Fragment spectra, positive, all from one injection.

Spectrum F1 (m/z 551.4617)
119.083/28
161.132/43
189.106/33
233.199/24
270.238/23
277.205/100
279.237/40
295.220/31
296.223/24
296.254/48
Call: Best ion formula, uncertain: C34H63O5+. A better scan would help confirm this. Some main peaks are unassigned, so the spectrum may be mixed. Retention time: 9.3 min.

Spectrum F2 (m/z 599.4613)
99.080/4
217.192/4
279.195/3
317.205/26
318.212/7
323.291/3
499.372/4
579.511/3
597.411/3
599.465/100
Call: Best ion formula, uncertain: C36H64NaO5+. Another ion of the same compound would help confirm this. Retention time: 9.3 min.

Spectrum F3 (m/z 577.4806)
161.132/25 (C12H17+)
179.140/36
189.110/53 (C9H17O4+)
195.138/27 (C12H19O2+)
265.250/32 (C18H33O+)
277.213/100 (C18H29O2+)
295.226/64 (C18H31O3+)
459.368/17
574.452/17
575.463/32
Call: Best ion formula, uncertain: C36H65O5+. (p = 0.63). Retention time: 9.3 min.

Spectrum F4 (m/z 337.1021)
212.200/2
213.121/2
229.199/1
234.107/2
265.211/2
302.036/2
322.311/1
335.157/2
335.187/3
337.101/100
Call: Best ion formula, uncertain: C18H18NaO5+. Another ion of the same compound would help confirm this. Retention time: 9.4 min.

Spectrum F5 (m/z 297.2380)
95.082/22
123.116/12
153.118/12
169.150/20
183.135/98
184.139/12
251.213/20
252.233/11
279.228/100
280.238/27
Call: Best ion formula, uncertain: C18H33O3+. A better scan would help confirm this. Some main peaks are unassigned, so the spectrum may be mixed. Retention time: 9.5 min.

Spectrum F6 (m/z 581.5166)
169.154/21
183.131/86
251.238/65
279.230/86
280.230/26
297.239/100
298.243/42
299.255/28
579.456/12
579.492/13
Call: Best ion formula, uncertain: C36H69O5+. A better scan would help confirm this. Some main peaks are unassigned, so the spectrum may be mixed. Retention time: 9.5 min.

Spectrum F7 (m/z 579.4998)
183.137/24 (C11H19O2+)
261.223/18 (C18H29O+)
265.255/9 (C18H33O+)
279.230/100 (C18H31O2+)
280.201/8
280.235/13
297.233/54
298.248/23
576.470/17
577.493/9
Call: Best ion formula, uncertain: C36H67O5+. Another ion of the same compound would help confirm this. (p = 0.67). Retention time: 9.5 min.

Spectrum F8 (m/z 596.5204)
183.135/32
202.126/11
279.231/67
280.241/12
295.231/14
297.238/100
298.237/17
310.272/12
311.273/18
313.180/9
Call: Best ion formula, uncertain: C36H70NO5+. Some main peaks are unassigned, so the spectrum may be mixed. Retention time: 9.6 min.

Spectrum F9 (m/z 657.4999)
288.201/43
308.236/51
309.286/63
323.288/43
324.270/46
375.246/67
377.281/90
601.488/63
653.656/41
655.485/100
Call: Best ion formula, uncertain: C39H70NaO6+. Another ion of the same compound would help confirm this. Retention time: 9.7 min.

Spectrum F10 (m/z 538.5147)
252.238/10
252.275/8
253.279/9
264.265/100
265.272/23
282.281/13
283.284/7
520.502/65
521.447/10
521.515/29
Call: Ion formula C34H68NO3+; adduct and structure open. A better scan would help confirm this. Some main peaks are unassigned, so the spectrum may be mixed. Retention time: 9.9 min.

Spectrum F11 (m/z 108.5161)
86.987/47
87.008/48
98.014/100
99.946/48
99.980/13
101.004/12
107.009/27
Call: Reads as inorganic or metal-containing ion. A better scan would help confirm this. (p = 0.74). Retention time: 9.9 min.

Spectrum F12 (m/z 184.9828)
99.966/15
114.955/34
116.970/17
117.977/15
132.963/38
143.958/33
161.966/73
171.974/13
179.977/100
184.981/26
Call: Reads as inorganic or metal-containing ion. A better scan would help confirm this. (p = 0.74). Retention time: 9.9 min.

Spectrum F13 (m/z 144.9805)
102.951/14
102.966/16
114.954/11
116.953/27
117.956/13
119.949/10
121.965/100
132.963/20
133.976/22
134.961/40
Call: Reads as inorganic or metal-containing ion. A better scan would help confirm this. (p = 0.75). Retention time: 10.0 min.

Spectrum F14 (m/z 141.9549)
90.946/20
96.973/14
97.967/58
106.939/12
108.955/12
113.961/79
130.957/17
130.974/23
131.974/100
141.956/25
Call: Reads as inorganic or metal-containing ion. (p = 0.80). Retention time: 10.0 min.

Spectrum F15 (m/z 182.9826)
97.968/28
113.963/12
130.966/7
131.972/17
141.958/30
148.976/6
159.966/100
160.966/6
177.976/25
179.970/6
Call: Reads as inorganic or metal-containing ion. (p = 0.80). Retention time: 10.0 min.

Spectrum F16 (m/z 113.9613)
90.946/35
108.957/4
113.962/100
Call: Reads as inorganic or metal-containing ion. A better scan would help confirm this. (p = 0.55). Retention time: 10.0 min.

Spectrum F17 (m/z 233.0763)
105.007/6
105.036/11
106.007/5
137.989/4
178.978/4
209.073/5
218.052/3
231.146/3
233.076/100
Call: Best ion formula, uncertain: C11H14NaO4+. Another ion of the same compound would help confirm this. Retention time: 10.0 min.

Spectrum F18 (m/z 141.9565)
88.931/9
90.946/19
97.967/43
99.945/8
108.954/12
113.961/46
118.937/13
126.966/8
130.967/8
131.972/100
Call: Reads as inorganic or metal-containing ion. (p = 0.80). Retention time: 10.0 min.

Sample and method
Species: Homo sapiens
Instrument: maXis
Study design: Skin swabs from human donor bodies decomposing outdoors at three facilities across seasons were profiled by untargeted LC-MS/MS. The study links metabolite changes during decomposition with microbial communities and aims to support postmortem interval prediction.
Treatment: decomposition of donor body outdoors
Material: skin swab
Method: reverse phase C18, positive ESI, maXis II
Extract: 80% methanol
Clinical group: deceased
Project: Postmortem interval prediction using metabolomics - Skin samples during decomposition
